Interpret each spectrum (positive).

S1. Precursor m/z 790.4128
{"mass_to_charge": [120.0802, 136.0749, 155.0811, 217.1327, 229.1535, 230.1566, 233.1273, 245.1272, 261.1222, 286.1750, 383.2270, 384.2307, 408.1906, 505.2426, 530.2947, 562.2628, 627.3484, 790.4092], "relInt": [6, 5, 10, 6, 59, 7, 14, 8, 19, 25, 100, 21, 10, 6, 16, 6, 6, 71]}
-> [M+H]+ of C41H55N7O9; probably CCC(C)C(NC(=O)C1CCCN1C(=O)CNC(=O)C1CCCN1C(=O)C(Cc1ccccc1)NC(=O)C1CCCN1C(=O)C(N)Cc1ccc(O)cc1)C(=O)O or a near isomer. RT 5.0 min.
Ranked candidates for C41H55N7O9 [M+H]+: CCC(C)C(NC(=O)C1CCCN1C(=O)CNC(=O)C1CCCN1C(=O)C(Cc1ccccc1)NC(=O)C1CCCN1C(=O)C(N)Cc1ccc(O)cc1)C(=O)O, p=0.72; something else, p=0.28
Annotated peaks: 120.0802 C8H10N+; 136.0749 C8H10NO+; 155.0811 C7H11N2O2+; 217.1327 C13H17N2O+; 229.1535 C11H21N2O3+; 233.1273 C13H17N2O2+; 261.1222 C14H17N2O3+; 286.1750 C13H24N3O4+; 408.1906 C23H26N3O4+; 627.3484 C32H47N6O7+; 790.4092 C41H56N7O9+ (precursor)

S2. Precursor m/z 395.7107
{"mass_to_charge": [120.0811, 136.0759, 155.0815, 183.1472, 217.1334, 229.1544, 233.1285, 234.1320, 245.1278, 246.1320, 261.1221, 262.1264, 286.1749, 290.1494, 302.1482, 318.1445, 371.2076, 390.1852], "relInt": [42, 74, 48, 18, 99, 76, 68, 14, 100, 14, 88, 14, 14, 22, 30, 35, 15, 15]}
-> By mass alone: 155.0815 C7H11N2O2+, 136.0759 C8H10NO+, 120.0811 C8H10N+. Possible markers: 136.0759 (tyrosine immonium), 120.0811 (phenylalanine immonium). RT 5.0 min.

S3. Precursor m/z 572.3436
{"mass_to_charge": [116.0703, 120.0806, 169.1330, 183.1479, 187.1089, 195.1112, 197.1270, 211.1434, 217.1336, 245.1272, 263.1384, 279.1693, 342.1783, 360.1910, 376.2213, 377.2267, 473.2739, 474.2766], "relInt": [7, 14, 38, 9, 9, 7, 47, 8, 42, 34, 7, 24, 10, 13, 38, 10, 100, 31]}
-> Tentatively CC(C)CC(NC(=O)C(Cc1ccccc1)NC(=O)C1CCCN1C(=O)C1CCCN1C(=O)C(N)C(C)C)C(=O)O or a related isomer (C30H45N5O6, [M+H]+). RT 5.0 min.
Ranked candidates for C30H45N5O6 [M+H]+: CC(C)CC(NC(=O)C(Cc1ccccc1)NC(=O)C1CCCN1C(=O)C1CCCN1C(=O)C(N)C(C)C)C(=O)O, p=0.30; CCC(C)C(NC(=O)C(Cc1ccccc1)NC(=O)C1CCCN1C(=O)C1CCCN1C(=O)C(N)C(C)C)C(=O)O (in silico), p=0.03; something else, p=0.67
Annotated peaks: 116.0703 C5H10NO2+; 120.0806 C8H10N+; 169.1330 C9H17N2O+; 197.1270 C8H15N5O+•; 211.1434 C11H19N2O2+; 217.1336 C13H17N2O+; 263.1384 C14H19N2O3+; 279.1693 C15H23N2O3+; 360.1910 C19H26N3O4+; 376.2213 C20H30N3O4+; 473.2739 C25H37N4O5+ (loss of C5H9NO)

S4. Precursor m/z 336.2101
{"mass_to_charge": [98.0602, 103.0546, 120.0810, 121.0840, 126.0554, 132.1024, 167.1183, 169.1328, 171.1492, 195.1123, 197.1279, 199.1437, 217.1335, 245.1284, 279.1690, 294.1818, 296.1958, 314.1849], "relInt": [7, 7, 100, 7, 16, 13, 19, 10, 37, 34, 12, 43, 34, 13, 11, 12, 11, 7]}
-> By mass alone: 171.1492 C9H19N2O+, 167.1183 C9H15N2O+, 132.1024 C6H14NO2+, 126.0554 C6H8NO2+, 120.0810 C8H10N+, 103.0546 C8H7+, 98.0602 C5H8NO+. Possible markers: 120.0810 (phenylalanine immonium). RT 5.1 min.

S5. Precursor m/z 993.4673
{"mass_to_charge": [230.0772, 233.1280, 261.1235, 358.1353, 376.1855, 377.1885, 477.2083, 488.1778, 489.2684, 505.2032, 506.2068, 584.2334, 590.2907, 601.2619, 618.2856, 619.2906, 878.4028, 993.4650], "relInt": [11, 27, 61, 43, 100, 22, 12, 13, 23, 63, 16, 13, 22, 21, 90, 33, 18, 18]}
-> Ion C47H65N10O14+, likely [M+H]+ of C47H64N10O14; structure open. RT 5.1 min.
Annotated peaks: 233.1280 C13H17N2O2+; 261.1235 C14H17N2O3+; 993.4650 C47H65N10O14+ (precursor)

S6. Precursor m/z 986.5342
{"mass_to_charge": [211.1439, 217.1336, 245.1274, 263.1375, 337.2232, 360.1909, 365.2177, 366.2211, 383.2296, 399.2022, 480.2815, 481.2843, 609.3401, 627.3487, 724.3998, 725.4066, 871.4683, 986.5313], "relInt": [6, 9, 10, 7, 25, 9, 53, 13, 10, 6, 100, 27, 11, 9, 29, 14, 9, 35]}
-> Tentatively CCC(C)C(NC(=O)C1CCCN1C(=O)CNC(=O)C1CCCN1C(=O)C(Cc1ccccc1)NC(=O)C1CCCN1C(=O)C(Cc1ccc(O)cc1)NC(=O)C(N)C(C)C)C(=O)N1CCCC1C(=O)O or a related isomer (C51H71N9O11, [M+H]+). RT 5.1 min.
Ranked candidates for C51H71N9O11 [M+H]+: CCC(C)C(NC(=O)C1CCCN1C(=O)CNC(=O)C1CCCN1C(=O)C(Cc1ccccc1)NC(=O)C1CCCN1C(=O)C(Cc1ccc(O)cc1)NC(=O)C(N)C(C)C)C(=O)N1CCCC1C(=O)O, p=0.53; CC(C)CC(NC(=O)C1CCCN1C(=O)CNC(=O)C1CCCN1C(=O)C(Cc1ccccc1)NC(=O)C1CCCN1C(=O)C(Cc1ccc(O)cc1)NC(=O)C(N)C(C)C)C(=O)N1CCCC1C(=O)O (in silico), p=0.03; something else, p=0.44
Annotated peaks: 211.1439 C11H19N2O2+; 217.1336 C13H17N2O+; 245.1274 C14H17N2O2+; 360.1909 C19H26N3O4+; 871.4683 C46H63N8O9+; 986.5313 C51H72N9O11+ (precursor)

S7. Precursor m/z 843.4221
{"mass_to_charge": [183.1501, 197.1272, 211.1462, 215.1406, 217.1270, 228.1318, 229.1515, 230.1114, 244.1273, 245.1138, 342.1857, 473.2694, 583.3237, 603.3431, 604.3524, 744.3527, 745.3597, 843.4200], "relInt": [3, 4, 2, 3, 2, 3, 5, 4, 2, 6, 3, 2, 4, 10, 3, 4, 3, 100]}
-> Ion C38H60N8NaO12+, likely [M+Na]+ of C38H60N8O12; structure open. This ion alone may not settle the call. RT 5.5 min.
Annotated peaks: 197.1272 C8H15N5O+•; 215.1406 C13H20NaO+; 217.1270 C6H18N4NaO3+; 228.1318 C8H19N3NaO3+; 745.3597 C35H54N4NaO12+ (loss of C3H6N4); 843.4200 C38H60N8NaO12+ (precursor)

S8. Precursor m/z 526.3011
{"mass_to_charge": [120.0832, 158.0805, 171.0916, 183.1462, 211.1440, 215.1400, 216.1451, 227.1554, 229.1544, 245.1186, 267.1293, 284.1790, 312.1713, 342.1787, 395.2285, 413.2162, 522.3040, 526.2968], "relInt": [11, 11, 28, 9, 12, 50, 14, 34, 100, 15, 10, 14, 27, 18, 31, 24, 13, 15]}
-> By mass alone: 171.0916 C11H11N2+. RT 5.6 min.

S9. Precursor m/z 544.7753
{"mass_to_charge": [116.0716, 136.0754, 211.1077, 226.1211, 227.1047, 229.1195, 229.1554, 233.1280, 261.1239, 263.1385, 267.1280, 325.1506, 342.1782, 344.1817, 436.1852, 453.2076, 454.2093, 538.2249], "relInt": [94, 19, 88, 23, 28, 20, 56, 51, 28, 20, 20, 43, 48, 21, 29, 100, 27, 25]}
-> No annotation. RT 5.7 min.

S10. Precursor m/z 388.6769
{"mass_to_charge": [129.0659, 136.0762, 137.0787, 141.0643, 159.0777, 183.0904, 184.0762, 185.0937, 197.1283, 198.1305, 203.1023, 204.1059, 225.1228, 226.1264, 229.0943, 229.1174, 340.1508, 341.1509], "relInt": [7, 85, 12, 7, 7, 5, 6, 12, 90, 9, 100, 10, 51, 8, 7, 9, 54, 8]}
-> By mass alone: 136.0762 C8H10NO+, 129.0659 C5H9N2O2+. Possible markers: 136.0762 (tyrosine immonium). RT 5.8 min.

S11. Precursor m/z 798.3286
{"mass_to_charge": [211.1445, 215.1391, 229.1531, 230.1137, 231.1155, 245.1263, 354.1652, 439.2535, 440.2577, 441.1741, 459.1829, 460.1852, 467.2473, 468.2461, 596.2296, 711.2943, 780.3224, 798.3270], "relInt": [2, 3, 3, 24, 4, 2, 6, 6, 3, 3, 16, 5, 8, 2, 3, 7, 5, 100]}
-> Ion C35H49N7NaO13+, likely [M+Na]+ of C35H49N7O13; structure open. This ion alone may not settle the call. RT 5.8 min.
Annotated peaks: 215.1391 C10H19N2O3+; 245.1263 C12H18N2NaO2+; 798.3270 C35H49N7NaO13+ (precursor)

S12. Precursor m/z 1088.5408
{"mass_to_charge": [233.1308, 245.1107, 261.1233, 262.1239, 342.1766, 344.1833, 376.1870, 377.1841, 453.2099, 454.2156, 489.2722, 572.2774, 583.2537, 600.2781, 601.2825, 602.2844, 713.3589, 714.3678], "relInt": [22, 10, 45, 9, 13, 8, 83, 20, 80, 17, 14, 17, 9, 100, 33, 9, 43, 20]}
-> Best ion formula, uncertain: C53H74N11O14+. RT 5.8 min.
Annotated peaks: 261.1233 C14H17N2O3+; 344.1833 C16H22N7O2+

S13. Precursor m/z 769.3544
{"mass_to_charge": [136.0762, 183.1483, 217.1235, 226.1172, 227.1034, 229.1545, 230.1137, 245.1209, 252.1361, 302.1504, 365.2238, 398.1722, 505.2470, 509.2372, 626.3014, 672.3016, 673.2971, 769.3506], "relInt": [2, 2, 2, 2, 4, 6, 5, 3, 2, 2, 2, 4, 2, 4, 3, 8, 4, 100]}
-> Ion C39H50N6NaO9+, likely [M+Na]+ of C39H50N6O9; structure open. This ion alone may not settle the call. RT 5.9 min.
Annotated peaks: 136.0762 C8H10NO+; 183.1483 C10H19N2O+; 229.1545 C11H21N2O3+; 230.1137 C9H16N3O4+; 252.1361 C15H19NNaO+; 769.3506 C39H50N6NaO9+ (precursor)

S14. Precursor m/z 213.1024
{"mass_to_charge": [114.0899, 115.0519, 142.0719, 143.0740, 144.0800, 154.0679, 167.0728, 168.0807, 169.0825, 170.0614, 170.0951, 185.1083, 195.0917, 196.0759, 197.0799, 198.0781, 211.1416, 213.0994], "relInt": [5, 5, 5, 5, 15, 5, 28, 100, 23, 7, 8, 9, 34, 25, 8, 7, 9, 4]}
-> Best ion formula, uncertain: C13H13N2O+. This spectrum alone may not be enough to confirm it. RT 6.0 min.
Annotated peaks: 144.0800 C10H10N+ (loss of C3H3NO); 167.0728 C12H9N+•; 168.0807 C12H10N+ (loss of CH3NO); 195.0917 C13H11N2+ (loss of H2O); 196.0759 C13H10NO+ (loss of NH3)

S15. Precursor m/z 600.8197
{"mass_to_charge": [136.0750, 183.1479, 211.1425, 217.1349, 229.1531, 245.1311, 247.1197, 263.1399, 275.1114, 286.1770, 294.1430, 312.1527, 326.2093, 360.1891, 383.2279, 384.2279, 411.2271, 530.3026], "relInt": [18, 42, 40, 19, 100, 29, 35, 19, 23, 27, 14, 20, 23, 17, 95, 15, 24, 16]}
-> Not annotated. RT 6.1 min.

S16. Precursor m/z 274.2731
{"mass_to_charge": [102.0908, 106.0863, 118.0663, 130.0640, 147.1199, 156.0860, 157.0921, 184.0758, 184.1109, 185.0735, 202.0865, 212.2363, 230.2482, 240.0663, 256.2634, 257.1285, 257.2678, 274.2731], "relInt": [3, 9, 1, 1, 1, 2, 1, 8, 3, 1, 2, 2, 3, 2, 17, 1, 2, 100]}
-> Neutral losses: H2O to 256.2634. By mass alone: 106.0863 C4H12NO2+. RT 6.2 min.

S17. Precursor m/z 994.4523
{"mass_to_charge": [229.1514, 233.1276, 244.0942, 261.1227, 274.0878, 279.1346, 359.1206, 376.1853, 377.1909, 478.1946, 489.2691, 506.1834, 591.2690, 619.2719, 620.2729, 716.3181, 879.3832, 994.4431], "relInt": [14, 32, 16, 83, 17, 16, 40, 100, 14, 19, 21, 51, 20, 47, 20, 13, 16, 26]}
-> Best ion formula, uncertain: C47H64N9O15+. RT 6.3 min.
Annotated peaks: 233.1276 C13H17N2O2+; 244.0942 C10H10N7O+; 261.1227 C14H17N2O3+; 274.0878 C6H16N3O9+; 879.3832 C42H55N8O13+; 994.4431 C47H64N9O15+ (precursor)

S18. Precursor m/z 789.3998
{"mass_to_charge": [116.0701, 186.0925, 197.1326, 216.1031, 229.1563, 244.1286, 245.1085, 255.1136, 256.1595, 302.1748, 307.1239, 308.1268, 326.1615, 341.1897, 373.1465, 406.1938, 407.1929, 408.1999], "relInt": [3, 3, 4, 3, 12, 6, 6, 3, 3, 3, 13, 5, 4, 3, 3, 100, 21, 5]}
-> Best ion formula, uncertain: C36H58N6NaO12+. RT 6.5 min.
Annotated peaks: 229.1563 C14H22NaO+; 244.1286 C10H18N3O4+; 245.1085 C5H17N4O7+

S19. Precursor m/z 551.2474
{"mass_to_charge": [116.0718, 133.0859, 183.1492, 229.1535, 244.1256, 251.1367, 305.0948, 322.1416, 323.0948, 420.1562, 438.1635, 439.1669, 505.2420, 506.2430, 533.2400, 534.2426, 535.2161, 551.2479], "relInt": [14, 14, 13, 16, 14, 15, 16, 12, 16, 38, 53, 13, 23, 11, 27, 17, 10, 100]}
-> Neutral losses: CH2O2 to 505.2420. By mass alone: 133.0859 C6H13O3+. Possible markers: 133.0859 (polyethylene glycol unit). Candidate ion formulas, none certain: C29H35N4O7+ (score 0.11, explains 80%). RT 6.5 min.

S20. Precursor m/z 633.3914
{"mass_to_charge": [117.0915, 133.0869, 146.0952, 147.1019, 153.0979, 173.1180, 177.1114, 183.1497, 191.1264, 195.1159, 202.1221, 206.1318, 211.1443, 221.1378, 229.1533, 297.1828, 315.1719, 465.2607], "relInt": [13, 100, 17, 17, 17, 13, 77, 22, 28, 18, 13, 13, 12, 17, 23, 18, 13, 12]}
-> By mass alone: 147.1019 C7H15O3+, 117.0915 C6H13O2+. RT 6.7 min.

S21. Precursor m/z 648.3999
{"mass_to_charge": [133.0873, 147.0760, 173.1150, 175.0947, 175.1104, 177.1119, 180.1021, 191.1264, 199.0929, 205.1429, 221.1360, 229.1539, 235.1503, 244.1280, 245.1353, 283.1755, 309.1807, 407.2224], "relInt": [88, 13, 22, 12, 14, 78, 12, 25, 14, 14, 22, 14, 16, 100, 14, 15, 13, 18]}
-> By mass alone: 147.0760 C5H11N2O3+. RT 6.8 min.

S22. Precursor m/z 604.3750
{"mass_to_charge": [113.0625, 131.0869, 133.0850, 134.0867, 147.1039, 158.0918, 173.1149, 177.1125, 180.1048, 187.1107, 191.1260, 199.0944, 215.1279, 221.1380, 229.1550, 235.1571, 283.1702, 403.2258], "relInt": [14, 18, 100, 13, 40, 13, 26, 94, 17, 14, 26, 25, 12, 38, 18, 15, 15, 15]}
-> By mass alone: 158.0918 C6H12N3O2+. RT 6.8 min.

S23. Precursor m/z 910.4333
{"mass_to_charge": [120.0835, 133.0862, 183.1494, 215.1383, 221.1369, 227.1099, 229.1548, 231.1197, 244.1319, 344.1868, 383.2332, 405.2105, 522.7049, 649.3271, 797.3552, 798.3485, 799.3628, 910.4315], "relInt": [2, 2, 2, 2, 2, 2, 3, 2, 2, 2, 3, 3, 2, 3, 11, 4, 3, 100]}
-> By mass alone: 133.0862 C6H13O3+. Possible markers: 133.0862 (polyethylene glycol unit). RT 6.8 min.

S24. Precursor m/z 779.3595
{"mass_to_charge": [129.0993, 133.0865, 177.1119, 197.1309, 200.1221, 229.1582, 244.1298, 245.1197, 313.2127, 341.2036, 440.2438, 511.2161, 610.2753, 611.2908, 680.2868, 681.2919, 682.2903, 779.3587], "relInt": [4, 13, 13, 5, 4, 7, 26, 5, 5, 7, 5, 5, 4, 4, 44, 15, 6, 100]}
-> Best ion formula, uncertain: C37H52N6NaO11+. This ion alone may not settle the call. RT 6.8 min.
Annotated peaks: 229.1582 C16H21O+; 680.2868 C32H43N5NaO10+ (loss of C5H9NO); 779.3587 C37H52N6NaO11+ (precursor)

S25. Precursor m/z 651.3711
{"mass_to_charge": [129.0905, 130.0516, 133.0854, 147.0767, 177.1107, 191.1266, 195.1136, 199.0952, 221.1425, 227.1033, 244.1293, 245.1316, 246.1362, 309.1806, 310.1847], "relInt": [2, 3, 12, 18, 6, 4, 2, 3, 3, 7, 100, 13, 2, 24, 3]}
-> Best ion formula, uncertain: C31H51N6O9+. This ion alone may not settle the call. RT 6.9 min.
Annotated peaks: 147.0767 C5H11N2O3+; 244.1293 C10H18N3O4+

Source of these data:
Species: Staphylococcus aureus
Mass spectrometer: maXis
Setting: anaerobic
Medium: BHI with XAD16
Material: culture XAD16 extract
Strain: JE2
Extract: methanol-water (4:1)
Treatment: monoculture
Method: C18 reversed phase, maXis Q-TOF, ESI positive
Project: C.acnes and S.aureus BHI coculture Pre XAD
